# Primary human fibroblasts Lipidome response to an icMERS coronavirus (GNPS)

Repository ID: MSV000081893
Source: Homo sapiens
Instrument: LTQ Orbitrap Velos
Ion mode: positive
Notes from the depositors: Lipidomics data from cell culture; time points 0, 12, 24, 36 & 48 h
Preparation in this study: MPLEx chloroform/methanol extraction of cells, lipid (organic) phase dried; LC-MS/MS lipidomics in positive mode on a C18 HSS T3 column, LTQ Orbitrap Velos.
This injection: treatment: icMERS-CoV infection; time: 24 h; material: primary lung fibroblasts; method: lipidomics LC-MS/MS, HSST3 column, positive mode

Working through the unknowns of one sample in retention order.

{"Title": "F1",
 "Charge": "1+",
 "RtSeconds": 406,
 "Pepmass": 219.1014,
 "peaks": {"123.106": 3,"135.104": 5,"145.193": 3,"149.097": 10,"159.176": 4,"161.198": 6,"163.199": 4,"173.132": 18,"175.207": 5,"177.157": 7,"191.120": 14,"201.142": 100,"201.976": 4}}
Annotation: Composition C13H15O3+; not identified further. This scan alone may not settle the call. Some main peaks are unassigned, so the spectrum may be mixed.

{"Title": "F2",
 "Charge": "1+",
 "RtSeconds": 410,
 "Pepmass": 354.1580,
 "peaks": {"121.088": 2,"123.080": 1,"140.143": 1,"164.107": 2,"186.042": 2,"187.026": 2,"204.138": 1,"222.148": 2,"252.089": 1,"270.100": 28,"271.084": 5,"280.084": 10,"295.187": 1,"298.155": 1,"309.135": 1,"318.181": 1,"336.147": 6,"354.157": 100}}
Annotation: Ion formula probably C17H25ClN3O3+. Estimated probability 0.65.
Peak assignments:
354.157 precursor
336.147 C17H23ClN3O2+ (loss of H2O)
318.181 C17H24N3O3+ (loss of HCl)
280.084 C13H15ClN3O2+ (loss of C4H10O)
271.084 C12H16ClN2O3+ (loss of C5H9N)
270.100 C12H17ClN3O2+ (loss of C5H8O)
222.148 C13H20NO2+ (loss of C4H5ClN2O)
187.026 C7H8ClN2O2+ (loss of C10H17NO)
186.042 C7H9ClN3O+ (loss of C10H16O2)
164.107 C10H14NO+ (loss of C7H11ClN2O2)

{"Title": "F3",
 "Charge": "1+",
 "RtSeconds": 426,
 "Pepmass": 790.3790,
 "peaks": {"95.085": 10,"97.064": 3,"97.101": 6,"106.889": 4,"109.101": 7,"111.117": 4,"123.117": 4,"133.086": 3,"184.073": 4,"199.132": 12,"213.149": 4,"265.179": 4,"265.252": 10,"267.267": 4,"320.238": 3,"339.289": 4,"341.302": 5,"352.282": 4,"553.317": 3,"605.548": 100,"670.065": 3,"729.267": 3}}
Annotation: Fragments with one fitting formula: 109.101 C8H13+, 97.101 C7H13+, 95.085 C7H11+. Formula: undetermined. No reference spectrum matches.

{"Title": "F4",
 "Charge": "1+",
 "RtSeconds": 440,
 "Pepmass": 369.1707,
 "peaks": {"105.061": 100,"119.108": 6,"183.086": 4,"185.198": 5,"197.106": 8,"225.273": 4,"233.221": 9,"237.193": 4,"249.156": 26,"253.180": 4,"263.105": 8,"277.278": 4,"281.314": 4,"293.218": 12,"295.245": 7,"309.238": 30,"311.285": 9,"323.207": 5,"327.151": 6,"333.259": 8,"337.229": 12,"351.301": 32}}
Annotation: Composition C22H25O5+; not identified further. This scan alone may not settle the call. Some main peaks are unassigned, so the spectrum may be mixed.

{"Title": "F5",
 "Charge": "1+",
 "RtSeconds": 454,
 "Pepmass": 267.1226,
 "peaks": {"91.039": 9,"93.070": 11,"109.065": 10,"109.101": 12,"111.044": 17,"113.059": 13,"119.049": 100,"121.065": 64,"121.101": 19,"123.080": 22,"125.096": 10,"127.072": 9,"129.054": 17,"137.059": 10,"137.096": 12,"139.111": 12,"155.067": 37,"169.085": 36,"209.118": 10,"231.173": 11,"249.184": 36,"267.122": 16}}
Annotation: Ion formula probably C14H19O5+. Estimated probability 0.59.
Peak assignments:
267.122 precursor
209.118 C12H17O3+ (loss of C2H2O2)
169.085 C9H13O3+ (loss of C5H6O2)
139.111 C9H15O+ (loss of C5H4O4)
137.096 C9H13O+ (loss of C5H6O4)
137.059 C8H9O2+ (loss of C6H10O3)
129.054 C6H9O3+ (loss of C8H10O2)
125.096 C8H13O+ (loss of C6H6O4)
123.080 C8H11O+ (loss of C6H8O4)
121.101 C9H13+ (loss of C5H6O5)
121.065 C8H9O+ (loss of C6H10O4)
119.049 C8H7O+ (loss of C6H12O4)
113.059 C6H9O2+ (loss of C8H10O3)
111.044 C6H7O2+ (loss of C8H12O3)
109.101 C8H13+ (loss of C6H6O5)
109.065 C7H9O+ (loss of C7H10O4)
93.070 C7H9+ (loss of C7H10O5)
91.039 C3H7O3+ (loss of C11H12O2)

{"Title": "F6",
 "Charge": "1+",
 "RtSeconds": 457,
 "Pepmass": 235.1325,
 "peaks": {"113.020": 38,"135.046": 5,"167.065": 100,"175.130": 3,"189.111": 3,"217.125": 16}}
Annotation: Composition C14H19O3+; not identified further. This scan alone may not settle the call. Some main peaks are unassigned, so the spectrum may be mixed.

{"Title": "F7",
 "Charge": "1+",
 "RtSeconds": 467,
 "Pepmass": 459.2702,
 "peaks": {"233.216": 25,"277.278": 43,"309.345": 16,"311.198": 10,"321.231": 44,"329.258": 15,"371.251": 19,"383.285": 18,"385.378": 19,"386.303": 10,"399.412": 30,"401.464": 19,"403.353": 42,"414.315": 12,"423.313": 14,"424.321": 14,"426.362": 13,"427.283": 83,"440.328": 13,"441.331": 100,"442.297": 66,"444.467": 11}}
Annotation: Composition C22H39N2O8+; not identified further. This ion alone may not settle the call.

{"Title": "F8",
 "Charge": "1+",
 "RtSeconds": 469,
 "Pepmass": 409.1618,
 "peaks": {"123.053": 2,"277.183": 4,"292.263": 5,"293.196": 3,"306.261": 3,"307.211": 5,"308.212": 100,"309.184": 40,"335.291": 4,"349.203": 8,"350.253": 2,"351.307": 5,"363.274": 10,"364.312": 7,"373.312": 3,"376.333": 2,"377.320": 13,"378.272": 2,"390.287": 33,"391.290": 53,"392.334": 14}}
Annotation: Ion formula probably C22H26NaO6+. This ion alone may not settle the call.

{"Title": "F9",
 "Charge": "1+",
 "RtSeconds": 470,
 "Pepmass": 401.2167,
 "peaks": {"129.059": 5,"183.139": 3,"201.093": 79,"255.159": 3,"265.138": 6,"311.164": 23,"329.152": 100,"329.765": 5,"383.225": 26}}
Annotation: Composition C20H33O8+; not identified further. This scan alone may not settle the call. Some main peaks are unassigned, so the spectrum may be mixed.

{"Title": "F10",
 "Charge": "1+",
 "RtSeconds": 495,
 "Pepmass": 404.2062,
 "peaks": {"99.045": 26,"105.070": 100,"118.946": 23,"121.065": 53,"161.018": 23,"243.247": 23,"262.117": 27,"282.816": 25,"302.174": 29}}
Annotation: Composition C22H30NO6+; not identified further. This scan alone may not settle the call. Estimated probability 0.91.
Peak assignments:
302.174 C18H24NO3+ (loss of C4H6O3)
121.065 C8H9O+
105.070 C8H9+
99.045 C5H7O2+

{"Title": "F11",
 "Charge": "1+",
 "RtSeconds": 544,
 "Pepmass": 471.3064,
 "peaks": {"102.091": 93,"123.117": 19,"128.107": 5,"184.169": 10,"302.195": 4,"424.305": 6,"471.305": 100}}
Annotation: Likely formula C24H42N2O7 ([M+H]+, ion C24H43N2O7+). Estimated probability 0.79.
Peak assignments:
471.305 precursor
302.195 C15H28NO5+ (loss of C9H15NO2)
184.169 C11H22NO+
128.107 C7H14NO+
123.117 C9H15+
102.091 C5H12NO+

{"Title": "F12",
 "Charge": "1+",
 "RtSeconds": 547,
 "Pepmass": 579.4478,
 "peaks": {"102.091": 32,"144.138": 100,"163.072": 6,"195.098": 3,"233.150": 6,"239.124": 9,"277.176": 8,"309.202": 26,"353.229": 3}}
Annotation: Ranked ion formulas (unconfirmed): C30H64N2O6P+ (96% of fragment height). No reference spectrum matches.

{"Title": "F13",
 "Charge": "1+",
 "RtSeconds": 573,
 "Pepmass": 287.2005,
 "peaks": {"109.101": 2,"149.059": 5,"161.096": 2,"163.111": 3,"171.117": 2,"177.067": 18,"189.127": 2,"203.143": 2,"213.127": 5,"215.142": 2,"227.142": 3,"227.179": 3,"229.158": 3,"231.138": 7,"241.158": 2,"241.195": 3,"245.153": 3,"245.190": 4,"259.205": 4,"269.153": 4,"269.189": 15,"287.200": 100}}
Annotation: Composition C19H27O2+; not identified further. Estimated probability 1.00.
Peak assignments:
287.200 precursor
269.189 C19H25O+ (loss of H2O)
259.205 C18H27O+ (loss of CO)
245.190 C17H25O+ (loss of C2H2O)
245.153 C16H21O2+ (loss of C3H6)
241.195 C18H25+ (loss of CH2O2)
241.158 C17H21O+ (loss of C2H6O)
231.138 C15H19O2+ (loss of C4H8)
229.158 C16H21O+ (loss of C3H6O)
227.179 C17H23+ (loss of C2H4O2)
227.142 C16H19O+ (loss of C3H8O)
215.142 C15H19O+ (loss of C4H8O)
213.127 C15H17O+ (loss of C4H10O)
203.143 C14H19O+ (loss of C5H8O)
189.127 C13H17O+ (loss of C6H10O)
171.117 C13H15+ (loss of C6H12O2)
163.111 C11H15O+ (loss of C8H12O)
161.096 C11H13O+ (loss of C8H14O)
149.059 C9H9O2+ (loss of C10H18)
109.101 C8H13+ (loss of C11H14O2)

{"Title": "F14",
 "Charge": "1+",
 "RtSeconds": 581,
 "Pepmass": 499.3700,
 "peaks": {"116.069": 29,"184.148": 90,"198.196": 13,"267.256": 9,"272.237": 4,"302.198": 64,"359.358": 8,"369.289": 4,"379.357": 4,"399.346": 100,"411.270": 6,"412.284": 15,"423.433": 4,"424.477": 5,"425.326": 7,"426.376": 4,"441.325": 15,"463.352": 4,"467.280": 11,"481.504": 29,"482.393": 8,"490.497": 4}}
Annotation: Composition C27H51N2O6+; not identified further. This scan alone may not settle the call.

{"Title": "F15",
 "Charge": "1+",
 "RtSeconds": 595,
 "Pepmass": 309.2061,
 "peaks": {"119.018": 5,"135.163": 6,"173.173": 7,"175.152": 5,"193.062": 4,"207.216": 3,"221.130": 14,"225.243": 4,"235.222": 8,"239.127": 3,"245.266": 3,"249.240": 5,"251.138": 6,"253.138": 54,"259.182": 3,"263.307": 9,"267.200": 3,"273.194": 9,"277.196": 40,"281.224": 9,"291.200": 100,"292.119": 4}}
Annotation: Ion formula probably C18H29O4+. This scan alone may not settle the call. Some main peaks are unassigned, so the spectrum may be mixed.

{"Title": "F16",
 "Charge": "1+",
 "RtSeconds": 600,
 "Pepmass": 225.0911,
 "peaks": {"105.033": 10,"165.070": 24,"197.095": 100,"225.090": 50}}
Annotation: [M+H-H2O]+ of C15H14O3; a weak lead is methyl 2-hydroxy-2,2-diphenylacetate, COC(=O)C(O)(c1ccccc1)c1ccccc1 or something close to it. Estimated probability 0.52.
Peak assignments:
225.090 precursor
197.095 C14H13O+ (loss of CO)
165.070 C13H9+ (loss of C2H4O2)
105.033 C7H5O+ (loss of C8H8O)
Ranked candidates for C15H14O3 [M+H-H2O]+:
40% methyl 2-hydroxy-2,2-diphenylacetate, COC(=O)C(O)(c1ccccc1)c1ccccc1
60% none of these

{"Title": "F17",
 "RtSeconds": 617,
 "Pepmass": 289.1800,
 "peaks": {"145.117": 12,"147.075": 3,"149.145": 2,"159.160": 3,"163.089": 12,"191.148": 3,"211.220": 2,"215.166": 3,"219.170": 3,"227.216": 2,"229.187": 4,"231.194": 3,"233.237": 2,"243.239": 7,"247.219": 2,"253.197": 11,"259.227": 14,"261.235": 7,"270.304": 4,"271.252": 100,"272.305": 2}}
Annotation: Ion formula probably C18H25O3+. This scan alone may not settle the call. Some main peaks are unassigned, so the spectrum may be mixed.

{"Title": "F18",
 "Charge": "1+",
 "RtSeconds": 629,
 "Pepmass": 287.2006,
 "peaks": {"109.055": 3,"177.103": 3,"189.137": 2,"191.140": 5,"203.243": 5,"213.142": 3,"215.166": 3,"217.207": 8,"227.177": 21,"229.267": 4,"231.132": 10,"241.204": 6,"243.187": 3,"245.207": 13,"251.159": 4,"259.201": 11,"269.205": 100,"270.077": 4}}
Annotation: Ion formula probably C19H27O2+. This ion alone may not settle the call. Some main peaks are unassigned, so the spectrum may be mixed.

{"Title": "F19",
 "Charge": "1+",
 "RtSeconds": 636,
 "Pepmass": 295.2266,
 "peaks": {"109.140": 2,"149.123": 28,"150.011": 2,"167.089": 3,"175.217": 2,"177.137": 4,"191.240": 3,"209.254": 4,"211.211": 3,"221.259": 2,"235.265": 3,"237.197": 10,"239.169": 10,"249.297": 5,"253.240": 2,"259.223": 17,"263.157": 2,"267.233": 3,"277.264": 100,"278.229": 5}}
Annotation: Composition C18H31O3+; not identified further. This scan alone may not settle the call. Some main peaks are unassigned, so the spectrum may be mixed.

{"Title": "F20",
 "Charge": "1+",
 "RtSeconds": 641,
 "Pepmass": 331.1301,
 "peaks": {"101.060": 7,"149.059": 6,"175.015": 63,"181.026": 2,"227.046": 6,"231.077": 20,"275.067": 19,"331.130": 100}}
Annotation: Ion formula probably C15H24O6P+. Estimated probability 0.50.
Peak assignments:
331.130 precursor
275.067 C11H16O6P+ (loss of C4H8)
231.077 C10H16O4P+ (loss of C5H8O2)
227.046 C10H12O4P+ (loss of C5H12O2)
175.015 C6H8O4P+ (loss of C9H16O2)
149.059 C9H9O2+ (loss of C6H15O4P)
101.060 C5H9O2+
Ranked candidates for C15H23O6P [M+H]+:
15% CCCCOP(=O)(OCC1(CO)COC1)Oc1ccccc1 (in silico)
85% none of these

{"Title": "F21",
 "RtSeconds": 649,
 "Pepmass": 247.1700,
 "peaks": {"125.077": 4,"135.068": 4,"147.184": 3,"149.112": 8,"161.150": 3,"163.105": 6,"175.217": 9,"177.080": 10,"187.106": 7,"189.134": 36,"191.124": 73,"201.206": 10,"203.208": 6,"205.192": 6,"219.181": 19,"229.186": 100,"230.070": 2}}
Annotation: Composition C16H23O2+; not identified further. This scan alone may not settle the call. Some main peaks are unassigned, so the spectrum may be mixed.

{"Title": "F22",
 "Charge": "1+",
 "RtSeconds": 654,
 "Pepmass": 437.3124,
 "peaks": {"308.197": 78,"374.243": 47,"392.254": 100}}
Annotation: Ion formula probably C23H41N4O4+. Estimated probability 0.54.
Peak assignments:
392.254 C21H34N3O4+ (loss of C2H7N)
374.243 C21H32N3O3+ (loss of C2H9NO)
308.197 C16H26N3O3+ (loss of C7H15NO)
